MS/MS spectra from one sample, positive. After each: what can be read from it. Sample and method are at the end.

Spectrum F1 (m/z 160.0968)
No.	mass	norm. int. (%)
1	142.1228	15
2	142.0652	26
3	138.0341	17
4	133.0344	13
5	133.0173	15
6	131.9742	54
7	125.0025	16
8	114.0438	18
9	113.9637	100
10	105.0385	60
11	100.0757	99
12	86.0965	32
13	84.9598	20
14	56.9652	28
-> Tentative composition C7H14NO3+. Some main peaks are unassigned, so the spectrum may be mixed. Retention 0.5 min.

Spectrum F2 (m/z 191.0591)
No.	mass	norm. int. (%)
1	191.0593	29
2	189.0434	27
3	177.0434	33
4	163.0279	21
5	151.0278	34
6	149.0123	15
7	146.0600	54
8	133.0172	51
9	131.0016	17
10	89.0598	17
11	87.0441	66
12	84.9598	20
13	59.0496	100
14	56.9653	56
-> Losses from the precursor: C2H4 to 163.0279, C3H6 to 149.0123. Small ions: 89.0598 C4H9O2+, 87.0441 C4H7O2+, 59.0496 C3H7O+. Possible markers: 89.0598 (polyethylene glycol unit). No formula scored well. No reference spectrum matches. Retention 0.6 min.

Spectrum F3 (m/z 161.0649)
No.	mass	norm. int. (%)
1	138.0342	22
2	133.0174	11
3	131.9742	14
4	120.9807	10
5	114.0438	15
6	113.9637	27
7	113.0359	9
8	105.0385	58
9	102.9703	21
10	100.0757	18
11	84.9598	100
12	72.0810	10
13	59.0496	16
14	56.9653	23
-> Small ions: 59.0496 C3H7O+. No formula scored well. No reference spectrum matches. Retention 0.6 min.

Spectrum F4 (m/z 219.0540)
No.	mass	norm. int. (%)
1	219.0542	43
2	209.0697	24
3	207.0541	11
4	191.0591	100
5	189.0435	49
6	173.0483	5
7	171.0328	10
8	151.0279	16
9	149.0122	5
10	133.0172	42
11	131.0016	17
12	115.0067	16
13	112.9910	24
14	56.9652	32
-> Probably not a sample metabolite as such: calcium adduct ion, CaC7H15O5+. Retention 0.6 min.

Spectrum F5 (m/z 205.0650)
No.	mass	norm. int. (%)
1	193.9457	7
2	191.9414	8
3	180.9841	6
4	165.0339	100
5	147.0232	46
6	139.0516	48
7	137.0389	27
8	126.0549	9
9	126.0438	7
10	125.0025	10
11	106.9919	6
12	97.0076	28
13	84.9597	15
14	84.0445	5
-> Small ions: 126.0549 C6H8NO2+, 84.0445 C4H6NO+. No formula scored well. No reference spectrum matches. Retention 0.6 min.

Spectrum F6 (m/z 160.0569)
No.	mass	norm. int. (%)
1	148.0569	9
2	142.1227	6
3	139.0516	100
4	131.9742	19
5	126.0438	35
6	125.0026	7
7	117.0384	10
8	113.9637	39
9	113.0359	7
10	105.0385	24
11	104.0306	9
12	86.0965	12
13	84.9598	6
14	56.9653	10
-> No formula scored well. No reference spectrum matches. Retention 0.6 min.

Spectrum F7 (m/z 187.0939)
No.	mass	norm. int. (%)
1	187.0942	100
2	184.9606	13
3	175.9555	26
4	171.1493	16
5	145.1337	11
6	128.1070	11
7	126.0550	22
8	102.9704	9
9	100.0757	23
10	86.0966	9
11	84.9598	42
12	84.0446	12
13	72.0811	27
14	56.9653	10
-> Small ions: 126.0550 C6H8NO2+. No formula scored well. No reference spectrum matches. Retention 0.7 min.

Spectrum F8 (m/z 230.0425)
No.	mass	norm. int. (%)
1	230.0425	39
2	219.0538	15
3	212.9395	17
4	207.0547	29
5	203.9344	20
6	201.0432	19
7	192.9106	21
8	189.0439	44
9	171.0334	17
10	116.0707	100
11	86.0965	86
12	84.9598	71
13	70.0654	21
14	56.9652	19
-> The ion is C10H9NNaO4+. This ion alone may not settle the call. Some main peaks are unassigned, so the spectrum may be mixed. Retention 0.7 min.

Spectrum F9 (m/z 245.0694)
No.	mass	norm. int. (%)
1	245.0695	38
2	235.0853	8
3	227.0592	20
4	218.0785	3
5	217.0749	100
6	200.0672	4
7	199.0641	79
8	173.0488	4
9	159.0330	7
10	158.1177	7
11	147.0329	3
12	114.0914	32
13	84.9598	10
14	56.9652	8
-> Reads as metal adduct ion. Retention 0.7 min.

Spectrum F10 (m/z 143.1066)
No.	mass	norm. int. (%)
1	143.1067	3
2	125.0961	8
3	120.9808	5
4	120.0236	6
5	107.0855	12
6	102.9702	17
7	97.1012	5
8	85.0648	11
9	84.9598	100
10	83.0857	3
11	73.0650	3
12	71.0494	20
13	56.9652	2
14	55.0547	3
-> The ion is C8H15O2+. Some main peaks are unassigned, so the spectrum may be mixed. Retention 0.8 min.

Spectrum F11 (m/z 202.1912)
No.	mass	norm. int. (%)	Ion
1	202.1937	46	precursor
2	193.9462	14
3	191.0596	11
4	185.1649	53	C10H21N2O+
5	184.9694	19
6	184.1333	15
7	178.9776	8
8	131.1179	18	C6H15N2O+
9	114.0914	100	C6H12NO+
10	102.9702	16
11	86.0964	11	C5H12N+
12	84.9598	68
13	72.0811	89	C4H10N+
14	56.9652	18
-> Ion C10H24N3O+, likely [M+H]+ of C10H23N3O; structure open. This scan alone may not settle the call. Retention 0.8 min.
Ranked candidates for C10H23N3O [M+H]+: N-[4-(4-aminobutylamino)butyl]acetamide, CC(=O)NCCCCNCCCCN, p=7%; CCC(=O)NCCCCNCCCN (in silico), p=3%; not listed, p=90%

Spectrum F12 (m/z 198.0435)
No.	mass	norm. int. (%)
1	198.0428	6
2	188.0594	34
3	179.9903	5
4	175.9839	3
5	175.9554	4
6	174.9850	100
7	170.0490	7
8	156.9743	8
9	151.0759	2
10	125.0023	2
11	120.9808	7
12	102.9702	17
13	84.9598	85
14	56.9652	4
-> Probably not a sample metabolite as such: calcium adduct ion, CaC7H12NO3+. Retention 0.9 min.

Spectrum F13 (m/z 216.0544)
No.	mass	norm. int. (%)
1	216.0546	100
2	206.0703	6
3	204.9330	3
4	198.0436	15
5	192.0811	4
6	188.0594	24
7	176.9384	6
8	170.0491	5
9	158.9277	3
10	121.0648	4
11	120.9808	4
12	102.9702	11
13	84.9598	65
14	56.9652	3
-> Probably not a sample metabolite as such: calcium adduct ion, CaC7H14NO4+. Retention 0.9 min.

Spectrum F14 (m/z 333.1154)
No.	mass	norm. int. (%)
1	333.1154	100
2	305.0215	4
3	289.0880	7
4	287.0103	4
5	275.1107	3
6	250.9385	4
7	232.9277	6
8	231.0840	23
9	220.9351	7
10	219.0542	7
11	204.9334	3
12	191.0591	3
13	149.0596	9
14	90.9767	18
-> Tentative composition C12H22NaO9+. Retention 0.9 min.

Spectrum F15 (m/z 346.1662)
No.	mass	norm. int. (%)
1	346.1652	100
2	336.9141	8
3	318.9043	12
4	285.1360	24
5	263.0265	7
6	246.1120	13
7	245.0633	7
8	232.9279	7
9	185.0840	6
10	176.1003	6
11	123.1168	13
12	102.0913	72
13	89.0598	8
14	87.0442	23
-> Small ions: 123.1168 C9H15+, 102.0913 C5H12NO+, 89.0598 C4H9O2+, 87.0442 C4H7O2+. Formula candidates: C19H24NO5+ (score 0.20, explains 67%). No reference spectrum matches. Retention 1.1 min.

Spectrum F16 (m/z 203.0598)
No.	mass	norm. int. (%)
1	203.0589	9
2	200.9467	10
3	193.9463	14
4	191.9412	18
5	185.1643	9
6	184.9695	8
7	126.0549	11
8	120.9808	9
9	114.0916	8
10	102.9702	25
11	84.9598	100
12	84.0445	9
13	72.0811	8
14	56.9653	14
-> Probably not a sample metabolite as such: calcium adduct ion, CaC7H15O4+. Retention 1.1 min.

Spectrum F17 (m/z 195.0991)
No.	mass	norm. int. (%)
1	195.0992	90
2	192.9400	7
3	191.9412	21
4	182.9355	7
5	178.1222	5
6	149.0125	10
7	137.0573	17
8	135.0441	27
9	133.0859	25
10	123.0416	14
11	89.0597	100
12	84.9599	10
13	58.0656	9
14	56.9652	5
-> Small ions: 89.0597 C4H9O2+, 58.0656 C3H8N+. Possible markers: 89.0597 (polyethylene glycol unit). No formula scored well. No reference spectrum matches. Retention 1.3 min.

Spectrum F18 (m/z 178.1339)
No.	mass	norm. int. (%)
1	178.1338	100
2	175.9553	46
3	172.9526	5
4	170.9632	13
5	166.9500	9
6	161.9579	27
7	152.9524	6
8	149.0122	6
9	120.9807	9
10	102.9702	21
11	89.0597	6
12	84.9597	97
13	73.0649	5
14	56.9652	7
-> Tentative composition C10H16N3+. This ion alone may not settle the call. Some main peaks are unassigned, so the spectrum may be mixed. Retention 1.4 min.

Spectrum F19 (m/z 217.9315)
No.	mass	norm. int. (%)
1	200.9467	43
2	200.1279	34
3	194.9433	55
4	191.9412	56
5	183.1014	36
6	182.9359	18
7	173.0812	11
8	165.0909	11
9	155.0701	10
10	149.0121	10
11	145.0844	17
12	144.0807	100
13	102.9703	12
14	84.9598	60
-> Reads as inorganic or metal-containing ion. Retention 1.4 min.

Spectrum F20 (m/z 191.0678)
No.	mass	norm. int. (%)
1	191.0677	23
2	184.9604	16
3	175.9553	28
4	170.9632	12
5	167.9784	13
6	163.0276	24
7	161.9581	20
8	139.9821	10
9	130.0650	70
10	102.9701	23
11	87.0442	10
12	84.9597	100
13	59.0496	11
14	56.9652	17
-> Tentative composition C9H12NaO3+. This ion alone may not settle the call. Some main peaks are unassigned, so the spectrum may be mixed. Retention 1.5 min.

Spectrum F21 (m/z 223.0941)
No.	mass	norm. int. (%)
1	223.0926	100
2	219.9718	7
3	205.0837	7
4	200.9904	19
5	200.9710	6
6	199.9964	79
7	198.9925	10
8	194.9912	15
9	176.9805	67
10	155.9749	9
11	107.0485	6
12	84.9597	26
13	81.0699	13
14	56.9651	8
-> Tentative composition C10H16NaO4+. Some main peaks are unassigned, so the spectrum may be mixed. Retention 1.8 min.

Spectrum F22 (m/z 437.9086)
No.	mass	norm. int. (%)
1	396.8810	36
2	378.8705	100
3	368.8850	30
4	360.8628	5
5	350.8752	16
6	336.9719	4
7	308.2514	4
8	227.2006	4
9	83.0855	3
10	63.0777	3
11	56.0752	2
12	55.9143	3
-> Reads as inorganic or metal-containing ion. Retention 1.8 min.

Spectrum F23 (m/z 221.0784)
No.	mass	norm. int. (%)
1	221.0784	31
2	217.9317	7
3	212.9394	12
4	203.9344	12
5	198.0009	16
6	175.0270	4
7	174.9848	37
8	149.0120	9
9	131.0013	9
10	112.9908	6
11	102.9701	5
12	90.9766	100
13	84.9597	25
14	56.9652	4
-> Tentative composition C10H14NaO4+. This ion alone may not settle the call. Some main peaks are unassigned, so the spectrum may be mixed. Retention 1.9 min.

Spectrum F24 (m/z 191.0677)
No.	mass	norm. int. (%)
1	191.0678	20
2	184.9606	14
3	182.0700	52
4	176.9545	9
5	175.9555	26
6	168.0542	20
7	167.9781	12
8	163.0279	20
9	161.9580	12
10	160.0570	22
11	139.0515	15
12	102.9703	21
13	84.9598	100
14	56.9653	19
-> Tentative composition C9H12NaO3+. This ion alone may not settle the call. Some main peaks are unassigned, so the spectrum may be mixed. Retention 2.0 min.

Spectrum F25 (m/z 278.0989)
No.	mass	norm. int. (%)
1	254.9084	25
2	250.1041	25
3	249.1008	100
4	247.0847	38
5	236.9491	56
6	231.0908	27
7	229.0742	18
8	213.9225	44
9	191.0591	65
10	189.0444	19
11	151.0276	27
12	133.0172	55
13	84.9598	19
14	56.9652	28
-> No formula scored well. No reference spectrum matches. Retention 2.0 min.

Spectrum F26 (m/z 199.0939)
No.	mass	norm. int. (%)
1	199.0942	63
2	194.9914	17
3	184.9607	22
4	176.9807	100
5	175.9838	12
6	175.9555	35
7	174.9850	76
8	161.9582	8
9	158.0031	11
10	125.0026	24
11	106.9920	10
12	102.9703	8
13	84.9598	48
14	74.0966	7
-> Tentative composition C8H16NaO4+. This scan alone may not settle the call. Some main peaks are unassigned, so the spectrum may be mixed. Retention 2.1 min.

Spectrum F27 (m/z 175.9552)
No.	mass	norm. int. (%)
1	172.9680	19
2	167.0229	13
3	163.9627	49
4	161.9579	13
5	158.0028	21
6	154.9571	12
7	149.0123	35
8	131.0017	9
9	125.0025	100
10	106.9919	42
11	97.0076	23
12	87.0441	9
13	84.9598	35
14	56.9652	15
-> No formula scored well. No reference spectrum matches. Retention 2.1 min.

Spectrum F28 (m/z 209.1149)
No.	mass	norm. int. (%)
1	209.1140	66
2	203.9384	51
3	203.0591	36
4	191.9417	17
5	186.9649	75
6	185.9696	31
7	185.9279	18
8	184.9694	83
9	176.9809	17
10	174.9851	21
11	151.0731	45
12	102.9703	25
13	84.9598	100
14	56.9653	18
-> Tentative composition C10H18NaO3+. The call may need more than this one scan. Some main peaks are unassigned, so the spectrum may be mixed. Retention 2.1 min.

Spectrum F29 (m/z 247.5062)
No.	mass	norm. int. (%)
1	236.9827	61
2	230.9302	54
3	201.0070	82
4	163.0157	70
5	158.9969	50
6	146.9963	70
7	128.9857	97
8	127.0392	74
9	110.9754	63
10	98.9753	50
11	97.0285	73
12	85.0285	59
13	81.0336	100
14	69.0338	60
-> No formula scored well. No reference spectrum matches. Retention 2.2 min.

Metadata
Organism: Homo sapiens
Acquired on: Q Exactive
Study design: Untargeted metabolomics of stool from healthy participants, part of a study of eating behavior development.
Sample metadata: method: C18 RP-UHPLC, Q Exactive, positive mode; extract: ethanol-water (9:1); clinical group: healthy; material: stool
Data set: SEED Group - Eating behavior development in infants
